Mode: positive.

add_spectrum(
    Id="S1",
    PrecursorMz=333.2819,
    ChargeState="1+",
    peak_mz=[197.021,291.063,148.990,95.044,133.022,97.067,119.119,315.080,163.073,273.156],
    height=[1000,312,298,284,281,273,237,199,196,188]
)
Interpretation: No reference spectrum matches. Formula: undetermined. RT 55.8 min.

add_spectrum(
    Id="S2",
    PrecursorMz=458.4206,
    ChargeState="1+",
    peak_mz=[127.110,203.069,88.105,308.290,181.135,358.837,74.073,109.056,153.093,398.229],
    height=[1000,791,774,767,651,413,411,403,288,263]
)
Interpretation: Tentative composition C27H56NO4+. Some main peaks are unassigned, so the spectrum may be mixed. RT 55.8 min.

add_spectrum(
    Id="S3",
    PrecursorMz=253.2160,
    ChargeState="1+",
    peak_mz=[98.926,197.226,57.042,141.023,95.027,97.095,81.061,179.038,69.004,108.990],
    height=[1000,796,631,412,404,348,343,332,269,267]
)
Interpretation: Tentative composition C16H29O2+. Some main peaks are unassigned, so the spectrum may be mixed. RT 55.8 min.

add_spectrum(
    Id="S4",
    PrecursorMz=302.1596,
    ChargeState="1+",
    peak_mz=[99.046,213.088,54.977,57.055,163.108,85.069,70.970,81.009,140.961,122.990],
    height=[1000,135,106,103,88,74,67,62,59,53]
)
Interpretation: Composition C14H24NO6+; not identified further. A better scan would help confirm this. Some main peaks are unassigned, so the spectrum may be mixed. RT 55.8 min.

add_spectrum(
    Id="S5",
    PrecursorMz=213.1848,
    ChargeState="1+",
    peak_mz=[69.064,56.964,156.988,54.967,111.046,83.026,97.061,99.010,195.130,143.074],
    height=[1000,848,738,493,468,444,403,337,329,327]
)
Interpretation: Tentative composition C13H25O2+. Some main peaks are unassigned, so the spectrum may be mixed. RT 55.8 min.

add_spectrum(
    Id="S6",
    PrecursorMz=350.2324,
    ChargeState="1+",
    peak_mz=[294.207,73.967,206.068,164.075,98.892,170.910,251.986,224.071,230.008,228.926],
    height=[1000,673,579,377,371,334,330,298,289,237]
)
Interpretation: Composition C20H32NO4+; not identified further. Some main peaks are unassigned, so the spectrum may be mixed. RT 55.8 min.

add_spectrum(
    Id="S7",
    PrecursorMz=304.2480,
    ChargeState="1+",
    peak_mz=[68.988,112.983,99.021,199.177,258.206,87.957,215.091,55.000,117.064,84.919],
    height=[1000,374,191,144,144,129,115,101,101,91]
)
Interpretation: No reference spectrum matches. Formula: undetermined. Losses from the precursor: C2H6O to 258.206. RT 55.8 min.

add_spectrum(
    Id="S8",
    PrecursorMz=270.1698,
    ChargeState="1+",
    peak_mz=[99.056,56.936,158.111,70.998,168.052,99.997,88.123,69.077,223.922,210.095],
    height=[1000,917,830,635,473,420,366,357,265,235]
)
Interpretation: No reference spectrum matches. Formula: undetermined. RT 55.8 min.

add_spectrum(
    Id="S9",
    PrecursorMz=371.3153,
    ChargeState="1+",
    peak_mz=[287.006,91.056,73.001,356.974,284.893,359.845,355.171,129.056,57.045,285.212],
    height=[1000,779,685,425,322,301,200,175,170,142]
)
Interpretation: Tentative composition C22H43O4+. This ion alone may not settle the call. Some main peaks are unassigned, so the spectrum may be mixed. RT 55.8 min.

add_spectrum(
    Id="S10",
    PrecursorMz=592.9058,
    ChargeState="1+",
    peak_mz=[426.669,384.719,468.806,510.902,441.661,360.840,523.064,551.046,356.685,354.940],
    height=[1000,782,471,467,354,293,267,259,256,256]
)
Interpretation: Reads as inorganic or metal-containing ion. (p = 0.65). RT 55.8 min.

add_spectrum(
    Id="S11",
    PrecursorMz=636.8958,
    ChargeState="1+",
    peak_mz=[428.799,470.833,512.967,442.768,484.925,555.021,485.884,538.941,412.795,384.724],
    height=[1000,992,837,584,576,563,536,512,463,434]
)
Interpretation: Reads as inorganic or metal-containing ion. (p = 0.65). RT 55.8 min.

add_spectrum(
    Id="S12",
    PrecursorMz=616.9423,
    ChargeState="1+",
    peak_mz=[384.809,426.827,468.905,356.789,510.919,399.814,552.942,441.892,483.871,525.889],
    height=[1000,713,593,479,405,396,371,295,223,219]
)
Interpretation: Reads as inorganic or metal-containing ion. (p = 0.65). RT 55.8 min.

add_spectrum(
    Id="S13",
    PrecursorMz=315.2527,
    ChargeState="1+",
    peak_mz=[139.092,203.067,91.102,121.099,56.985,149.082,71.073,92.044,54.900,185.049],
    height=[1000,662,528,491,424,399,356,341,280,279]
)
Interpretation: Tentative composition C18H35O4+. A better scan would help confirm this. Some main peaks are unassigned, so the spectrum may be mixed. RT 55.8 min.

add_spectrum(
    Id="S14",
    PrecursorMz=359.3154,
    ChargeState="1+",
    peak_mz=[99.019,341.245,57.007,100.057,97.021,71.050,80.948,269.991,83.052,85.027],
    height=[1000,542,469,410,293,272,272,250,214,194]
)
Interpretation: Composition C21H43O4+; not identified further. A better scan would help confirm this. Some main peaks are unassigned, so the spectrum may be mixed. RT 55.8 min.

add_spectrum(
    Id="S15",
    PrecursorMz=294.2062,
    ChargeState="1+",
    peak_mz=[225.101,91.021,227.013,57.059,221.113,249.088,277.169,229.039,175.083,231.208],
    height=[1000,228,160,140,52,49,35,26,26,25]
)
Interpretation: Tentative composition C17H28NO3+. Some main peaks are unassigned, so the spectrum may be mixed. RT 55.8 min.

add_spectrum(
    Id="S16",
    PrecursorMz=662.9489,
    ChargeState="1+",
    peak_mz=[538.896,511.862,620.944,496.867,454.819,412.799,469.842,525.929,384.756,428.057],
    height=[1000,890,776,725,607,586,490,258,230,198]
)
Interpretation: Reads as inorganic or metal-containing ion. (p = 0.65). RT 55.8 min.

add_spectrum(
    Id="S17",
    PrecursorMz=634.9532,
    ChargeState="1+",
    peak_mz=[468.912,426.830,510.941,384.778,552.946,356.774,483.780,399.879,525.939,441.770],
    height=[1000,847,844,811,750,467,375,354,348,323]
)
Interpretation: Reads as inorganic or metal-containing ion. (p = 0.65). RT 55.8 min.

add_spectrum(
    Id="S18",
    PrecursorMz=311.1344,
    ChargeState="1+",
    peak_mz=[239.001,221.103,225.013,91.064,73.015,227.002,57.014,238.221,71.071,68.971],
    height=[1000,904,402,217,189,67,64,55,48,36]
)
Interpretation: Reads as siloxane background ion. A better scan would help confirm this. (p = 0.93). RT 55.8 min.

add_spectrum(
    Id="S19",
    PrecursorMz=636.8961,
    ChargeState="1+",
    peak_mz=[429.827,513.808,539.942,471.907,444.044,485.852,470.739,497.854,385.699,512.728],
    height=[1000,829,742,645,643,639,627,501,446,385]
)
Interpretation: Reads as inorganic or metal-containing ion. (p = 0.65). RT 55.8 min.

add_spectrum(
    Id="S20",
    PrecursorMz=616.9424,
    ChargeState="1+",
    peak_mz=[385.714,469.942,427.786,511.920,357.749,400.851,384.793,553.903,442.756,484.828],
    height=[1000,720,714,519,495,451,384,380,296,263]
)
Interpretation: Reads as inorganic or metal-containing ion. (p = 0.65). RT 55.8 min.

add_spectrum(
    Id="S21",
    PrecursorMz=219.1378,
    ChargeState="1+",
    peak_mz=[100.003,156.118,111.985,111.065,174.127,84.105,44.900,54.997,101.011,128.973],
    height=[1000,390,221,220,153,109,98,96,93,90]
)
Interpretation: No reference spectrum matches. Formula: undetermined. RT 55.8 min.

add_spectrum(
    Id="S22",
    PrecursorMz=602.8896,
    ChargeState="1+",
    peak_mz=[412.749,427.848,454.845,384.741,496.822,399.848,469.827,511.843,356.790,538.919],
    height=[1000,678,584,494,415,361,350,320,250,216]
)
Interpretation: Reads as inorganic or metal-containing ion. (p = 0.65). RT 55.8 min.

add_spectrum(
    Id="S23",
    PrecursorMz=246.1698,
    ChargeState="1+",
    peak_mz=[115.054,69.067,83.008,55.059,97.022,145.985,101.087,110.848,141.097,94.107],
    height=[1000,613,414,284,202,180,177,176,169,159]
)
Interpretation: Tentative composition C12H24NO4+. Some main peaks are unassigned, so the spectrum may be mixed. RT 55.8 min.

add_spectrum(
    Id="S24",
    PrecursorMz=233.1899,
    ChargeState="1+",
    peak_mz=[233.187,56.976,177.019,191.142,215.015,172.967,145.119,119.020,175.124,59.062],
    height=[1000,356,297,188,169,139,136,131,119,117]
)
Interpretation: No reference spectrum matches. Formula: undetermined. Losses from the precursor: C3H6 to 191.142. RT 55.8 min.

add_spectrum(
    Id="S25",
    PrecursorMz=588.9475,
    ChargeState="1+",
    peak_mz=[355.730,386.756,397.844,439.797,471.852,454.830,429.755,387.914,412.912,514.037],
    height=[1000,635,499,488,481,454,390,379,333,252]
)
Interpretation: Reads as inorganic or metal-containing ion. (p = 0.65). RT 55.8 min.

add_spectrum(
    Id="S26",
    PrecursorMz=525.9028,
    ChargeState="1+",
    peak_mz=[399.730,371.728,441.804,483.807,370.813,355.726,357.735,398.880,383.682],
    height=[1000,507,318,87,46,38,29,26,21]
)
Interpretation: Reads as inorganic or metal-containing ion. (p = 0.65). RT 55.8 min.

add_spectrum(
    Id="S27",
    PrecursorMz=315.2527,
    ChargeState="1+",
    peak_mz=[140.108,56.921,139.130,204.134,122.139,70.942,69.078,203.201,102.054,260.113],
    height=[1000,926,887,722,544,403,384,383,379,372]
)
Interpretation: Tentative composition C18H35O4+. Some main peaks are unassigned, so the spectrum may be mixed. RT 55.8 min.

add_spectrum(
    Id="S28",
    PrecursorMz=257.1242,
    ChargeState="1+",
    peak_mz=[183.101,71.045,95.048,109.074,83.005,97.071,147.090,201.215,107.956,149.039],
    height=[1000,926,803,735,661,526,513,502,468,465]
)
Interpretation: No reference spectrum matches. Formula: undetermined. RT 55.8 min.

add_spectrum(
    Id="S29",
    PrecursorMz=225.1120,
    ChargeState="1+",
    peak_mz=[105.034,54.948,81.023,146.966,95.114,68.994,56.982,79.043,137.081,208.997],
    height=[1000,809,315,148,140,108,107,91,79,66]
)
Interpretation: Tentative composition C12H17O4+. RT 55.8 min.

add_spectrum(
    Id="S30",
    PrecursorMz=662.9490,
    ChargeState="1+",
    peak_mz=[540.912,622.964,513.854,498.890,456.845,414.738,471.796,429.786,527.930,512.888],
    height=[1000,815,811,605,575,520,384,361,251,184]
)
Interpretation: Reads as inorganic or metal-containing ion. (p = 0.65). RT 55.8 min.

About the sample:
Sample origin: Homo sapiens
Mass spectrometer: Orbitrap Eclipse
Method: MS/MS in quadrupole linear ion trap
Material: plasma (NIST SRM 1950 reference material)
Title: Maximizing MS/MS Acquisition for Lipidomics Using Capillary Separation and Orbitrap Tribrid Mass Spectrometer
Keywords: lipidomics, nanoLC, tribrid instrument
